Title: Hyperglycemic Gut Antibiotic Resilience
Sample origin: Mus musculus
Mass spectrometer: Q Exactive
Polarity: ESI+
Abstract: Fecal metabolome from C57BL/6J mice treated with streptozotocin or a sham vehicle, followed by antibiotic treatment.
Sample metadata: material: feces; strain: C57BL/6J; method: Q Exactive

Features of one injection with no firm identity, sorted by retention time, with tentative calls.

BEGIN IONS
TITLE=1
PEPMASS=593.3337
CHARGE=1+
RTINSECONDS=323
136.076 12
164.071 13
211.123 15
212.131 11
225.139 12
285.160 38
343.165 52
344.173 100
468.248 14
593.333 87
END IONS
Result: Likely formula C33H44N4O6 ([M+H]+, ion C33H45N4O6+). Likely class: Tetrapyrroles and derivatives. Estimated probability 0.74.
Annotated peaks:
- 136.076: C8H10NO+
- 164.071: C9H10NO2+
- 211.123: C14H15N2+
- 225.139: C15H17N2+
- 285.160: C17H21N2O2+
- 593.333: C33H45N4O6+ precursor
Possible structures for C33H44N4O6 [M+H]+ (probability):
- CCC1=C(C)C(CC2=NC(=Cc3[nH]c(CC4NC(=O)C(C)C4CC)c(C)c3CCC(=O)O)C(CCC(=O)O)=C2C)NC1=O (in silico) 0.17
- none of these 0.83

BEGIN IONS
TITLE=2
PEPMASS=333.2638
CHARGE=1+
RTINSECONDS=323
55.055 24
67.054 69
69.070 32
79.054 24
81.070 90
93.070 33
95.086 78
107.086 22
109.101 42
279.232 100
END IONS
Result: Best ion formula, uncertain: C18H37O5+. This ion alone may not settle the call. Estimated probability 0.85.
Annotated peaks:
- 55.055: C4H7+
- 67.054: C5H7+
- 69.070: C5H9+
- 79.054: C6H7+
- 81.070: C6H9+
- 93.070: C7H9+
- 95.086: C7H11+
- 107.086: C8H11+
- 109.101: C8H13+
- 279.232: C18H31O2+

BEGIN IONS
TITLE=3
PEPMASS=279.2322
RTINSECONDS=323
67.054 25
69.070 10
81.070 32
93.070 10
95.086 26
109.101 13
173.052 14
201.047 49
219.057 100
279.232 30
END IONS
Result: Composition C18H31O2+; not identified further.

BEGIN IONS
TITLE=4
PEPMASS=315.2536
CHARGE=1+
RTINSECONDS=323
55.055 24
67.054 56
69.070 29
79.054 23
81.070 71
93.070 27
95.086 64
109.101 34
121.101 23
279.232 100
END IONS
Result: A weak lead: FA 18:1;O2, C18H34O4, [M+H]+. Estimated probability 0.55.
Annotated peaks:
- 55.055: C4H7+
- 67.054: C5H7+
- 69.070: C5H9+
- 79.054: C6H7+
- 81.070: C6H9+
- 93.070: C7H9+
- 95.086: C7H11+
- 109.101: C8H13+
- 121.101: C9H13+
- 279.232: C18H31O2+

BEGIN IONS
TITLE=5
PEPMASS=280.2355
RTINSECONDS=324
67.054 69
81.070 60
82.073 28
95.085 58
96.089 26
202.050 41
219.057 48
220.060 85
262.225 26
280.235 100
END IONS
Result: Best ion formula, uncertain: C18H31O2+. The selected precursor is its M+1 isotope peak.

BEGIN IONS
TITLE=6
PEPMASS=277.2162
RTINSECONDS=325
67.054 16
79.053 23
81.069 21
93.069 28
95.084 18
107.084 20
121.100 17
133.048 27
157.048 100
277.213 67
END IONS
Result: Composition C18H29O2+; not identified further. Estimated probability 1.00.
Annotated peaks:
- 67.054: C5H7+
- 79.053: C6H7+
- 81.069: C6H9+
- 93.069: C7H9+
- 95.084: C7H11+
- 107.084: C8H11+
- 121.100: C9H13+

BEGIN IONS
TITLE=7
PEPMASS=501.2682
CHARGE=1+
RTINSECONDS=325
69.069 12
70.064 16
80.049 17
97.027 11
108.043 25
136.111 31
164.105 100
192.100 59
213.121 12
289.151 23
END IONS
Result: Best ion formula, uncertain: C26H37N4O6+. Estimated probability 0.51.
Annotated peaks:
- 69.069: C5H9+
- 70.064: C4H8N+
- 80.049: C5H6N+
- 97.027: C5H5O2+
- 108.043: C6H6NO+
- 136.111: C9H14N+
- 289.151: C11H21N4O5+

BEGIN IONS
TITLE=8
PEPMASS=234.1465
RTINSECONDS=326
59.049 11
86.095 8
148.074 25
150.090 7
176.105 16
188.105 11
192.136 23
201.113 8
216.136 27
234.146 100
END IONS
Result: Best ion formula, uncertain: C14H20NO2+. This scan alone may not settle the call. Estimated probability 0.82.
Annotated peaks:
- 59.049: C3H7O+
- 86.095: C5H12N+
- 148.074: C9H10NO+
- 150.090: C9H12NO+
- 176.105: C11H14NO+
- 188.105: C12H14NO+
- 192.136: C12H18NO+
- 216.136: C14H18NO+
- 234.146: C14H20NO2+ precursor

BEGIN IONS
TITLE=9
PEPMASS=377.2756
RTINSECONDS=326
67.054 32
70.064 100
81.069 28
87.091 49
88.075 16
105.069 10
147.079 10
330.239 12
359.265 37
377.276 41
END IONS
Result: Best ion formula, uncertain: C22H37N2O3+. This scan alone may not settle the call. Estimated probability 0.87.
Annotated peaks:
- 67.054: C5H7+
- 70.064: C4H8N+
- 81.069: C6H9+
- 87.091: C4H11N2+
- 88.075: C4H10NO+
- 105.069: C8H9+
- 147.079: C10H11O+
- 330.239: C21H32NO2+
- 359.265: C22H35N2O2+
- 377.276: C22H37N2O3+ precursor

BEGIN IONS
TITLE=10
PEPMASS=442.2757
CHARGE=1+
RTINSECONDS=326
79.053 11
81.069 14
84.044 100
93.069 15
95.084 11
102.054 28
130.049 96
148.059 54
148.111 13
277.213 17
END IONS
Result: Composition C23H40NO7+; not identified further. Likely class: Carboxylic acids and derivatives. This scan alone may not settle the call. Estimated probability 0.93.
Annotated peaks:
- 79.053: C6H7+
- 81.069: C6H9+
- 84.044: C4H6NO+
- 93.069: C7H9+
- 95.084: C7H11+
- 102.054: C4H8NO2+
- 130.049: C5H8NO3+
- 148.059: C5H10NO4+
- 148.111: C10H14N+
- 277.213: C18H29O2+

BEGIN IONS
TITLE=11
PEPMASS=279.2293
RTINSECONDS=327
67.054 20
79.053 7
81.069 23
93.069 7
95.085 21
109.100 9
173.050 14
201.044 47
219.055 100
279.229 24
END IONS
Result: Composition C18H31O2+; not identified further.

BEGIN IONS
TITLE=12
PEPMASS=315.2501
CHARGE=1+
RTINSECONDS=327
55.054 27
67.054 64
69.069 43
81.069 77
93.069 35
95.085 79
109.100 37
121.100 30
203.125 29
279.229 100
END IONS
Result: Tentatively Dibutyl sebacate, CCCCOC(=O)CCCCCCCCC(=O)OCCCC (C18H34O4, [M+H]+). This scan alone may not settle the call. Estimated probability 0.56.
Annotated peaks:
- 55.054: C4H7+
- 67.054: C5H7+
- 69.069: C5H9+
- 81.069: C6H9+
- 93.069: C7H9+
- 95.085: C7H11+
- 109.100: C8H13+
- 121.100: C9H13+
- 203.125: C10H19O4+
- 279.229: C18H31O2+
Possible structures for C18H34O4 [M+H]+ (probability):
- Dibutyl sebacate, CCCCOC(=O)CCCCCCCCC(=O)OCCCC 0.56
- none of these 0.44

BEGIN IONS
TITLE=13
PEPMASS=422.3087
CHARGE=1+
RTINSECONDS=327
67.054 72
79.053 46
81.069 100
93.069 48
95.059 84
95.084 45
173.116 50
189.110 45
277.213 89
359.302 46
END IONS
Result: Composition C21H44NO7+; not identified further. This scan alone may not settle the call. Estimated probability 0.92.
Annotated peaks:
- 67.054: C5H7+
- 79.053: C6H7+
- 81.069: C6H9+
- 93.069: C7H9+
- 95.084: C7H11+
- 173.116: C9H17O3+
- 189.110: C9H17O4+
- 277.213: C18H29O2+

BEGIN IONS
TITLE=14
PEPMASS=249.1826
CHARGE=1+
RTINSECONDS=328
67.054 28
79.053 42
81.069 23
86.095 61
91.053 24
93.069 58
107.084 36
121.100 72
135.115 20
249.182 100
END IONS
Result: Fragments with one fitting formula: 86.095 C5H12N+. Formula candidates: C11H25N2O4+, score 0.11.

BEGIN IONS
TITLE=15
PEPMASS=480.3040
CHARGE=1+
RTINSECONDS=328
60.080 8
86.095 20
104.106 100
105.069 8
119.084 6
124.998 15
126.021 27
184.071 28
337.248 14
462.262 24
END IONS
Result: Probably LPC 15:1, C23H46NO7P, as [M+H]+. This scan alone may not settle the call. Estimated probability 0.82.
Annotated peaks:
- 60.080: C3H10N+
- 86.095: C5H12N+
- 104.106: C5H14NO+
- 105.069: C8H9+
- 119.084: C9H11+
- 124.998: C2H6O4P+
- 184.071: C5H15NO4P+
- 337.248: C17H38O4P+

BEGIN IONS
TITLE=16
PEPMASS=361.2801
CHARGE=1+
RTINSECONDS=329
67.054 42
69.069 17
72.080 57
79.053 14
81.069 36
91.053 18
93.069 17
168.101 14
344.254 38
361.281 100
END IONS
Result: Neutral losses: NH3 to 344.254. Formula candidates: C17H37N4O4+, score 0.90. Top candidate: [M+H]+ of C17H36N4O4. If C17H37N4O4+: assigned ions: 344.254 C17H34N3O4+, 93.069 C7H9+, 91.053 C7H7+, 81.069 C6H9+, 79.053 C6H7+, 72.080 C4H10N+, 69.069 C5H9+, 67.054 C5H7+.

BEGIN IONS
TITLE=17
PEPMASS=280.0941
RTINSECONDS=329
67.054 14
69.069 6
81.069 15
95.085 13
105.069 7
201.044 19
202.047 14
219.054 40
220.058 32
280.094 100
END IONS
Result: Neutral losses: C6H6 to 202.047. Fragments with one fitting formula: 69.069 C5H9+. Formula candidates: C12H14N3O5+, score 0.18.

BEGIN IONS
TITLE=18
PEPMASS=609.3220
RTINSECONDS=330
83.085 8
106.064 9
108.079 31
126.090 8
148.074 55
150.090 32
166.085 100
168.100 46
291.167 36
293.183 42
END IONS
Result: Likely formula C33H44N4O7 ([M+H]+, ion C33H45N4O7+). This scan alone may not settle the call. Estimated probability 0.73.
Annotated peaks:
- 83.085: C6H11+
- 106.064: C7H8N+
- 108.079: C7H10N+

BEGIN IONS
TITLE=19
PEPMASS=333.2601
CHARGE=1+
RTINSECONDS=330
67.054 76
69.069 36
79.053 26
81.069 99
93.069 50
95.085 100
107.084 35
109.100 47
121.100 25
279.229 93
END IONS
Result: Best ion formula, uncertain: C18H37O5+. This ion alone may not settle the call. Estimated probability 0.72.
Annotated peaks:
- 67.054: C5H7+
- 69.069: C5H9+
- 79.053: C6H7+
- 81.069: C6H9+
- 93.069: C7H9+
- 95.085: C7H11+
- 107.084: C8H11+
- 109.100: C8H13+
- 121.100: C9H13+
- 279.229: C18H31O2+

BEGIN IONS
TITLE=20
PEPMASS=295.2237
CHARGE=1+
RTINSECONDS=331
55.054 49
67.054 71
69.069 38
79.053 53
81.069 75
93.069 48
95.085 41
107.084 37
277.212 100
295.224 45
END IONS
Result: Composition C18H31O3+; not identified further. Estimated probability 1.00.
Annotated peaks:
- 55.054: C4H7+
- 67.054: C5H7+
- 69.069: C5H9+
- 79.053: C6H7+
- 81.069: C6H9+
- 93.069: C7H9+
- 95.085: C7H11+
- 107.084: C8H11+
- 295.224: C18H31O3+ precursor

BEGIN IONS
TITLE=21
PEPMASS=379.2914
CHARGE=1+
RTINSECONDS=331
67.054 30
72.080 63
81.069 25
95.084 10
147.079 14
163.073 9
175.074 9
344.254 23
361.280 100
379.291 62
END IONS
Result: Likely formula C22H38N2O3 ([M+H]+, ion C22H39N2O3+). Estimated probability 0.74.
Annotated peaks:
- 67.054: C5H7+
- 72.080: C4H10N+
- 81.069: C6H9+
- 95.084: C7H11+
- 147.079: C10H11O+
- 163.073: C10H11O2+
- 175.074: C11H11O2+

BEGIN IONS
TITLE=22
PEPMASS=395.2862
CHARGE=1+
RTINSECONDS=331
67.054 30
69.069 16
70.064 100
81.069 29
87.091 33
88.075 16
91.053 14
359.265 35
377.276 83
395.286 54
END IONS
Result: Likely formula C22H38N2O4 ([M+H]+, ion C22H39N2O4+). This scan alone may not settle the call. Estimated probability 0.73.
Annotated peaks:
- 67.054: C5H7+
- 69.069: C5H9+
- 70.064: C4H8N+
- 81.069: C6H9+
- 87.091: C4H11N2+
- 88.075: C4H10NO+
- 91.053: C7H7+
- 359.265: C22H35N2O2+
- 377.276: C22H37N2O3+
- 395.286: C22H39N2O4+ precursor

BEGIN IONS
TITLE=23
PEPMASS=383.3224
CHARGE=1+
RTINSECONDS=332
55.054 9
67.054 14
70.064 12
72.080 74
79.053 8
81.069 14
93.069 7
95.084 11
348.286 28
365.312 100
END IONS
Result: Likely formula C22H42N2O3 ([M+H]+, ion C22H43N2O3+). This scan alone may not settle the call. Estimated probability 0.83.
Annotated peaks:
- 55.054: C4H7+
- 67.054: C5H7+
- 70.064: C4H8N+
- 72.080: C4H10N+
- 79.053: C6H7+
- 81.069: C6H9+
- 93.069: C7H9+
- 95.084: C7H11+
- 348.286: C22H38NO2+
- 365.312: C22H41N2O2+

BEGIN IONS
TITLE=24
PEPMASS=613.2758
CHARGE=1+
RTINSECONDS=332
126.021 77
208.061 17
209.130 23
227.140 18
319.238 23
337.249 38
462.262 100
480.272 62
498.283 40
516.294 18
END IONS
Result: [M+NH4]+ of C26H45NO10S2; a weak lead is 3-Sulfocholyltaurine, CC(CCC(=O)NCCS(=O)(=O)O)C1CCC2C3C(O)CC4CC(OS(=O)(=O)O)CCC4(C)C3CC(O)C12C or something close to it. Estimated probability 0.52.
Annotated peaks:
- 126.021: C2H8NO3S+
Possible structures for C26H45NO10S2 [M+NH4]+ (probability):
- 3-Sulfocholyltaurine, CC(CCC(=O)NCCS(=O)(=O)O)C1CCC2C3C(O)CC4CC(OS(=O)(=O)O)CCC4(C)C3CC(O)C12C 0.26
- CC(CCC(=O)NCCS(=O)(=O)O)C1CCC2C3C(OS(=O)(=O)O)CC4CC(O)CCC4(C)C3CC(O)C12C 0.16
- none of these 0.58

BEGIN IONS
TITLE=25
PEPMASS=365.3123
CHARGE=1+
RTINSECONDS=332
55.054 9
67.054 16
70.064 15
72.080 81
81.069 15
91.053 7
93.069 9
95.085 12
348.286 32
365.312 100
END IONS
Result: Best ion formula, uncertain: C22H41N2O2+. This ion alone may not settle the call. Estimated probability 0.53.
Annotated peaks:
- 55.054: C4H7+
- 67.054: C5H7+
- 70.064: C4H8N+
- 72.080: C4H10N+
- 81.069: C6H9+
- 91.053: C7H7+
- 93.069: C7H9+
- 95.085: C7H11+
- 348.286: C22H38NO2+
- 365.312: C22H41N2O2+ precursor

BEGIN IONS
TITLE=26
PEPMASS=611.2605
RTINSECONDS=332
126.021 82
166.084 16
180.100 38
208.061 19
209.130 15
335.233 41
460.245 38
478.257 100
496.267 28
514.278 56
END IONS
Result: Best ion formula, uncertain: C26H47N2O10S2+. This scan alone may not settle the call. Estimated probability 0.65.
Annotated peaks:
- 126.021: C2H8NO3S+
- 180.100: C10H14NO2+

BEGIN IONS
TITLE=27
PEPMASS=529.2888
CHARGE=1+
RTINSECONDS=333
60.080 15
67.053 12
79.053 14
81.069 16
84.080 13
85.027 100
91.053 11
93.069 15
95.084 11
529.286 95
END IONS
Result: Fragments with one fitting formula: 84.080 C5H10N+, 60.080 C3H10N+.

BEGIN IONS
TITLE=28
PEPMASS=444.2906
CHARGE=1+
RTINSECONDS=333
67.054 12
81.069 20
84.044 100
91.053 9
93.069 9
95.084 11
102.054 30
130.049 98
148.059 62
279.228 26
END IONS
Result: Best ion formula, uncertain: C23H42NO7+. This scan alone may not settle the call. Estimated probability 0.78.
Annotated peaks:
- 67.054: C5H7+
- 81.069: C6H9+
- 84.044: C4H6NO+
- 91.053: C7H7+
- 93.069: C7H9+
- 95.084: C7H11+
- 102.054: C4H8NO2+
- 130.049: C5H8NO3+
- 148.059: C5H10NO4+
Possible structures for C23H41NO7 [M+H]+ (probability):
- 2-(17-carboxyheptadecanoylamino)pentanedioic acid, O=C(O)CCCCCCCCCCCCCCCCC(=O)NC(CCC(=O)O)C(=O)O 0.13
- O=C(O)CCC(NC(=O)CCCCCCCC1OC1CCCCCCCCO)C(=O)O (in silico) 0.04
- CCCCCCC(O)CC1OC1CCCCCCCC(=O)NC(CCC(=O)O)C(=O)O (in silico) 0.03
- none of these 0.80

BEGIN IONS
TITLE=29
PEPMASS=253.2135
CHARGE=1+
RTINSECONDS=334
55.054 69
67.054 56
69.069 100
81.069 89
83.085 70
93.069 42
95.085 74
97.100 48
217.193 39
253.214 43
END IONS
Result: Composition C16H29O2+; not identified further. Estimated probability 1.00.
Annotated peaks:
- 55.054: C4H7+
- 67.054: C5H7+
- 69.069: C5H9+
- 81.069: C6H9+
- 83.085: C6H11+
- 93.069: C7H9+
- 95.085: C7H11+
- 97.100: C7H13+
- 217.193: C16H25+
- 253.214: C16H29O2+ precursor

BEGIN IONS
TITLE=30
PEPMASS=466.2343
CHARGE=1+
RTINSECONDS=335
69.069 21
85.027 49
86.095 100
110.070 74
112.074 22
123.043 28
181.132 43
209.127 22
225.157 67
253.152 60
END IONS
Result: Fragments with one fitting formula: 86.095 C5H12N+, 69.069 C5H9+.

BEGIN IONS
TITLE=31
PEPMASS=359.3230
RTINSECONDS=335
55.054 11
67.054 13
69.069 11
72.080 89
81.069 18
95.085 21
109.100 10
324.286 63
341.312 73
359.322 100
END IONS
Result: Likely formula C20H42N2O3 ([M+H]+, ion C20H43N2O3+). This scan alone may not settle the call. Estimated probability 0.89.
Annotated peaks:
- 55.054: C4H7+
- 67.054: C5H7+
- 69.069: C5H9+
- 72.080: C4H10N+
- 81.069: C6H9+
- 95.085: C7H11+
- 109.100: C8H13+
- 324.286: C20H38NO2+
- 341.312: C20H41N2O2+
Possible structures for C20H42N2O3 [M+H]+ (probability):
- NCCCCNC(=O)CCCCCCCCC(O)CCCCCCO (in silico) 0.07
- NCCCCNC(=O)CCCCCCCC(O)CCCCCCCO (in silico) 0.06
- none of these 0.87

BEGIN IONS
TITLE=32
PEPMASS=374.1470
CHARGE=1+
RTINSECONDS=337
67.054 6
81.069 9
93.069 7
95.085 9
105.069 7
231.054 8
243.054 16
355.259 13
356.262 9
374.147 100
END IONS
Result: Unknown.

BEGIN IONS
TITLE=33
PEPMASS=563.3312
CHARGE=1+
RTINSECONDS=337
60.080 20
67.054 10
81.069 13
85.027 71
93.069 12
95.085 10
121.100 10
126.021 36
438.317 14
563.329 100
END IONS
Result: Likely formula C27H50N2O8S ([M+H]+, ion C27H51N2O8S+). This scan alone may not settle the call. Estimated probability 0.87.
Annotated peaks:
- 60.080: C3H10N+
- 67.054: C5H7+
- 81.069: C6H9+
- 85.027: C4H5O2+
- 93.069: C7H9+
- 95.085: C7H11+
- 121.100: C9H13+
- 126.021: C2H8NO3S+
- 563.329: C27H51N2O8S+ precursor
Possible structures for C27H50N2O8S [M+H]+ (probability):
- C[N+](C)(C)CC(CC(=O)[O-])OC(=O)CCCCCCCC=CCCCCCCCC(=O)NCCS(=O)(=O)O (in silico) 0.15
- none of these 0.85

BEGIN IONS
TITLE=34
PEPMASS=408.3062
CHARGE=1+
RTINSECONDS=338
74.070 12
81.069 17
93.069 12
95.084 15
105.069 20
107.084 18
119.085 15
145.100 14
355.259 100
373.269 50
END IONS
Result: Best ion formula, uncertain: C24H42NO4+. This scan alone may not settle the call. Estimated probability 0.72.
Annotated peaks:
- 81.069: C6H9+
- 93.069: C7H9+
- 95.084: C7H11+
- 105.069: C8H9+
- 107.084: C8H11+
- 119.085: C9H11+
- 145.100: C11H13+
- 355.259: C24H35O2+
Possible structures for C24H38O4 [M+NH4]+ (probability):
- Apocholic acid, CC(CCC(=O)O)C1CCC2=C3CCC4CC(O)CCC4(C)C3CC(O)C21C 0.21
- none of these 0.79
